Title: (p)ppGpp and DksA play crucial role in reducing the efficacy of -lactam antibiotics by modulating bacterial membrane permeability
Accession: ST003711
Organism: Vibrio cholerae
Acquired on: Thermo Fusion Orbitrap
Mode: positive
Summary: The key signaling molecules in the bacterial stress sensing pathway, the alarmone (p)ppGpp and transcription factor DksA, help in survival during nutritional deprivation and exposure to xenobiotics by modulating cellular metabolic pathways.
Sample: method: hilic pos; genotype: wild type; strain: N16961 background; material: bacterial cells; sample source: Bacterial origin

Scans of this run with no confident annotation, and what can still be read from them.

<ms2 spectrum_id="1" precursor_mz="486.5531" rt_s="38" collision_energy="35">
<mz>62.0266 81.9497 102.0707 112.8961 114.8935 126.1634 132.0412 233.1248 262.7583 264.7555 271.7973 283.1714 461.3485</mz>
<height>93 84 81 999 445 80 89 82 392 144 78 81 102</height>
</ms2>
Likely inorganic or metal-containing ion. Confidence 0.80.

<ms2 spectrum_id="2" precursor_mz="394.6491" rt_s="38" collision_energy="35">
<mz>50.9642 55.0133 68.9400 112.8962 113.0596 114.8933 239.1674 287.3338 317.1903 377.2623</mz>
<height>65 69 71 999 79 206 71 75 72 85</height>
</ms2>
Likely inorganic or metal-containing ion. This scan alone may not settle the call. Confidence 0.78.

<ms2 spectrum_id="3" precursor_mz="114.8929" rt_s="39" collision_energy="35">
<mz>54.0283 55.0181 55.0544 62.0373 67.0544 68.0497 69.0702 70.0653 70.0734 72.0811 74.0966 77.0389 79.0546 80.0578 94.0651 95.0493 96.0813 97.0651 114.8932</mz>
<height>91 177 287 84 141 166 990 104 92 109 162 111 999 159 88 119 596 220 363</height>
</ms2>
No confident match or formula.

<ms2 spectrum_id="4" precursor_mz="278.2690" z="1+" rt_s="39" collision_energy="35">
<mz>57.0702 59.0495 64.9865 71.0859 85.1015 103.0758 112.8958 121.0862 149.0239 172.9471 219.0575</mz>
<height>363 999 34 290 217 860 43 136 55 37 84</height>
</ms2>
Tentatively 1-[2-(2-methoxyethoxy)ethoxy]decane, CCCCCCCCCCOCCOCCOC or a related isomer (C15H32O3, [M+NH4]+). Class: Organooxygen compounds. Confidence 0.52.
Candidates for C15H32O3 [M+NH4]+, with the chance of each: 1-[2-(2-methoxyethoxy)ethoxy]decane, CCCCCCCCCCOCCOCCOC (0.52) | 2-(1-decoxypropan-2-yloxy)ethanol, CCCCCCCCCCOCC(C)OCCO (0.04) | something else (0.44)
Assigned peaks: 121.0862 C5H13O3+ (C10H23N lost) | 103.0758 C5H11O2+ (C10H25NO lost) | 85.1015 C6H13+ (C9H23NO3 lost) | 71.0859 C5H11+ | 59.0495 C3H7O+ | 57.0702 C4H9+

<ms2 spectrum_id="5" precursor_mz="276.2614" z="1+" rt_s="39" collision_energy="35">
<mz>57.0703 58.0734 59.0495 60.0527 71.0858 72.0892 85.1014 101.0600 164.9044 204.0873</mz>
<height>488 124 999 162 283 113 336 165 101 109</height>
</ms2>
C16H35O3+; most likely C16H34O3 as [M+H]+. No structure assigned. The selected precursor is its M+1 isotope peak. Confidence 0.91.

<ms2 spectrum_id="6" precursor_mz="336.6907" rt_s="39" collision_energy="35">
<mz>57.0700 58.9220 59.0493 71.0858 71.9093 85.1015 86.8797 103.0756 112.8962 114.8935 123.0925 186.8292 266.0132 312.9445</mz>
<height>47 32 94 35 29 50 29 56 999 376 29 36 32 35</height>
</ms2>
Likely inorganic or metal-containing ion. Confidence 0.80.

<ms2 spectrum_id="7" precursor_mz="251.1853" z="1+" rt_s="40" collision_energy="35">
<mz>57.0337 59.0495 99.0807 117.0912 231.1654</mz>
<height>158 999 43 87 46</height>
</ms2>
Tentatively Tetrapropylene glycol, CC(O)COC(C)COC(C)COC(C)CO or a related isomer (C12H26O5, [M+H]+). Class: Organooxygen compounds. Confidence 0.51.
Candidates for C12H26O5 [M+H]+, with the chance of each: Tetrapropylene glycol, CC(O)COC(C)COC(C)COC(C)CO (0.32) | CC(O)COCC(C)OC(C)COCC(C)O (0.07) | 1-[2-[2-(2-hydroxypropoxy)propoxy]propoxy]propan-2-ol, CC(O)COCC(C)OCC(C)OCC(C)O (0.06) | 3-[3-[3-(3-hydroxypropoxy)propoxy]propoxy]propan-1-ol, OCCCOCCCOCCCOCCCO (0.04) | something else (0.51)
Assigned peaks: 117.0912 C6H13O2+ (C6H14O3 lost) | 99.0807 C6H11O+ (C6H16O4 lost) | 59.0495 C3H7O+ (C9H20O4 lost) | 57.0337 C3H5O+ (C9H22O4 lost)

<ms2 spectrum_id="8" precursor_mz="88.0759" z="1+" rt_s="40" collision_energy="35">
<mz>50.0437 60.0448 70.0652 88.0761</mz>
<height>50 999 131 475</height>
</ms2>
C4H10NO+; most likely C4H9NO as [M+H]+. No structure assigned. Confidence 0.83.
Candidates for C4H9NO [M+H]+, with the chance of each: N-ethylacetamide, CCNC(C)=O (0.30) | Butyramide, CCCC(N)=O (0.09) | [(2S,3S)-3-methylaziridin-2-yl]methanol, CC1NC1CO (in silico) (0.03) | something else (0.58)
Assigned peaks: 88.0761 C4H10NO+ precursor | 70.0652 C4H8N+ (H2O lost) | 60.0448 C2H6NO+ (C2H4 lost)

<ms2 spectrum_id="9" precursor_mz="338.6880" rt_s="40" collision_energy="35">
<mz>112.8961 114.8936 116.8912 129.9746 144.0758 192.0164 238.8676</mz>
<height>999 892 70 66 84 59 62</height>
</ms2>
Likely inorganic or metal-containing ion. This scan alone may not settle the call. Confidence 0.78.

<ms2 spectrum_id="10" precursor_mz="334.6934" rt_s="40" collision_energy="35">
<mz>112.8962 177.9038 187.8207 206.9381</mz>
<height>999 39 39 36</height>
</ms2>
Likely inorganic or metal-containing ion. Confidence 0.65.

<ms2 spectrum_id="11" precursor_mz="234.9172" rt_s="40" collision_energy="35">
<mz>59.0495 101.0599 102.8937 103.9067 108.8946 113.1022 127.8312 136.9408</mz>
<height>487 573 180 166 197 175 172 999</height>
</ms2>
Precursor loses H3PO4 to 136.9408. The spectrum may be mixed.

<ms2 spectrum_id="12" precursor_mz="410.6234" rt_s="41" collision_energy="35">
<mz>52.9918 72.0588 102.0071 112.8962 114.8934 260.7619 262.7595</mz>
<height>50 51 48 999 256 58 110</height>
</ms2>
Likely inorganic or metal-containing ion. This scan alone may not settle the call. Confidence 0.78.

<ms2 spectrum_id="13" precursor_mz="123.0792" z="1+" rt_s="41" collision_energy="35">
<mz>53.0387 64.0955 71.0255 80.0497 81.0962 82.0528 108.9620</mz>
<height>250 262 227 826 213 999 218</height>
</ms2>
By mass alone: 80.0497 C5H6N+, 53.0387 C4H5+. The spectrum may be mixed.

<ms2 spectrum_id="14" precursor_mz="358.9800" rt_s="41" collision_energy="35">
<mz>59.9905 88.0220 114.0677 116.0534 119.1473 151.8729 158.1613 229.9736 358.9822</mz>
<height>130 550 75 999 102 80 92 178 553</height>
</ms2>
Likely aluminium adduct ion: AlC15H8O7S+. Confidence 0.62.

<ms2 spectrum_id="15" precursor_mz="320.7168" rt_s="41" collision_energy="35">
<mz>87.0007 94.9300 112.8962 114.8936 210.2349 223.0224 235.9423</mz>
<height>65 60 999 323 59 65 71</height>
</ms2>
Likely inorganic or metal-containing ion. This scan alone may not settle the call. Confidence 0.78.

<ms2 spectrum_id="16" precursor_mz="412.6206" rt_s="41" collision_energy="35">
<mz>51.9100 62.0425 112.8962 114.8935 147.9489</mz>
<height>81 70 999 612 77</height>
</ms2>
Likely inorganic or metal-containing ion. Confidence 0.65.
